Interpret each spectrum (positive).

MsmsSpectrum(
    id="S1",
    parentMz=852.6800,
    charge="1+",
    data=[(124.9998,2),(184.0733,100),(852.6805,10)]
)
Probably PC O-42:4, C50H94NO7P, as [M+H]+. Observed at 57.3 min.
Assigned peaks: 184.0733 C5H15NO4P+; 852.6805 C50H95NO7P+ precursor

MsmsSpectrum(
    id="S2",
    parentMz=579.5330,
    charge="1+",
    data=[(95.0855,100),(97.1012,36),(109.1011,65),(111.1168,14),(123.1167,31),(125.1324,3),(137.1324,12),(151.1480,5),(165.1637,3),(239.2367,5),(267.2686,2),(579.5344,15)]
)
Tentative composition C37H71O4+. Observed at 57.2 min.
Assigned peaks: 95.0855 C7H11+; 97.1012 C7H13+; 109.1011 C8H13+; 111.1168 C8H15+; 123.1167 C9H15+; 137.1324 C10H17+; 151.1480 C11H19+; 239.2367 C16H31O+; 579.5344 C37H71O4+ precursor

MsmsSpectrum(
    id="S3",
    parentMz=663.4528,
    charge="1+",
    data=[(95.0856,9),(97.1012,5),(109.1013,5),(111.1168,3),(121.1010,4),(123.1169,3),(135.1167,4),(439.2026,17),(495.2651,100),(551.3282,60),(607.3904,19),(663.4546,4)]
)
[M+H]+ of C42H63O4P; probably Tris(2,4-di-tert-butylphenyl)phosphate, CC(C)(C)c1ccc(OP(=O)(Oc2ccc(C(C)(C)C)cc2C(C)(C)C)Oc2ccc(C(C)(C)C)cc2C(C)(C)C)c(C(C)(C)C)c1 or a near isomer. Likely class: Organic phosphoric acids and derivatives. Observed at 58.2 min.
Assigned peaks: 95.0856 C7H11+; 97.1012 C7H13+; 109.1013 C8H13+; 439.2026 C26H32O4P+; 495.2651 C30H40O4P+ (C12H24 lost); 551.3282 C34H48O4P+ (C8H16 lost); 607.3904 C38H56O4P+ (C4H8 lost); 663.4546 C42H64O4P+ precursor
Candidates for C42H63O4P [M+H]+, with the chance of each: Tris(2,4-di-tert-butylphenyl)phosphate, CC(C)(C)c1ccc(OP(=O)(Oc2ccc(C(C)(C)C)cc2C(C)(C)C)Oc2ccc(C(C)(C)C)cc2C(C)(C)C)c(C(C)(C)C)c1 39%; tris(3,5-ditert-butylphenyl) phosphate, CC(C)(C)c1cc(OP(=O)(Oc2cc(C(C)(C)C)cc(C(C)(C)C)c2)Oc2cc(C(C)(C)C)cc(C(C)(C)C)c2)cc(C(C)(C)C)c1 4%; not listed 57%

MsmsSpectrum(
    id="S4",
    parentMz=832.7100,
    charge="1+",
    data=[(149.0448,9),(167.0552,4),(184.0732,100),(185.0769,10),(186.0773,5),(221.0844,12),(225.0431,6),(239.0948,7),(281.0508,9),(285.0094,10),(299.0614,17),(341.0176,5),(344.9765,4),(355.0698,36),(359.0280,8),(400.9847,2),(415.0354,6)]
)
Reads as siloxane background ion. Observed at 58.2 min.

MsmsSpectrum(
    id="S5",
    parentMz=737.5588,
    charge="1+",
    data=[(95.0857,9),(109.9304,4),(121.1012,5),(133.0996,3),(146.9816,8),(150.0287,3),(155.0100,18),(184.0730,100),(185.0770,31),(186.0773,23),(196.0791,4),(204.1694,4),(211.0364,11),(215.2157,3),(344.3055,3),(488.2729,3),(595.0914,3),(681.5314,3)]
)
Probably SM 37:5;O2, C42H77N2O6P, as [M+H]+. Observed at 57.7 min.
Assigned peaks: 95.0857 C7H11+; 121.1012 C9H13+; 155.0100 C3H8O5P+; 184.0730 C5H15NO4P+; 211.0364 C6H12O6P+

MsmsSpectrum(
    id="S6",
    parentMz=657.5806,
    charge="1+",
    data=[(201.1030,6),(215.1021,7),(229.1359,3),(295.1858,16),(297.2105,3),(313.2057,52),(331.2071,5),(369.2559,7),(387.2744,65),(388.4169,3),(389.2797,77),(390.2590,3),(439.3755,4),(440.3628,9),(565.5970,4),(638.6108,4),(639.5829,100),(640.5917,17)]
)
Tentative composition C43H77O4+. Some main peaks are unassigned, so the spectrum may be mixed. Observed at 57.3 min.

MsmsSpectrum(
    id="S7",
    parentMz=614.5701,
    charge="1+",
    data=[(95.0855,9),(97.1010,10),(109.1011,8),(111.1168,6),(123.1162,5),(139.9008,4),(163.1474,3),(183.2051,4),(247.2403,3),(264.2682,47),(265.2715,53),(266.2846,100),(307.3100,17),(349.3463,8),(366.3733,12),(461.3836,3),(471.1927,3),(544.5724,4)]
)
Tentative composition C37H76NO5+. This scan alone may not settle the call. Observed at 57.2 min.
Assigned peaks: 95.0855 C7H11+; 97.1010 C7H13+; 109.1011 C8H13+; 111.1168 C8H15+; 123.1162 C9H15+; 264.2682 C18H34N+; 266.2846 C18H36N+; 366.3733 C24H48NO+

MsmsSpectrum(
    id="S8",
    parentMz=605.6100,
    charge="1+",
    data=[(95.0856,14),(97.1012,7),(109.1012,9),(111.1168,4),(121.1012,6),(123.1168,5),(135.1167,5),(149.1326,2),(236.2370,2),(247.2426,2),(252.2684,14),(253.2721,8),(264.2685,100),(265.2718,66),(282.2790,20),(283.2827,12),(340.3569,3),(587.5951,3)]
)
Small ions: 135.1167 C10H15+, 121.1012 C9H13+, 109.1012 C8H13+, 97.1012 C7H13+, 95.0856 C7H11+. No formula scored well. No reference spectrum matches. Observed at 58.0 min.

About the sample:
Source: Homo sapiens
MS platform: LTQ Orbitrap Velos
Preparation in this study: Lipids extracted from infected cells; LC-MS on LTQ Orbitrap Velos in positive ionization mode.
Sample: dose: MOI 5; method: lipidomics, positive ionization, LTQ Orbitrap Velos; treatment: mock infection; time: 72 h post-infection; material: cells; strain: 2B4
Data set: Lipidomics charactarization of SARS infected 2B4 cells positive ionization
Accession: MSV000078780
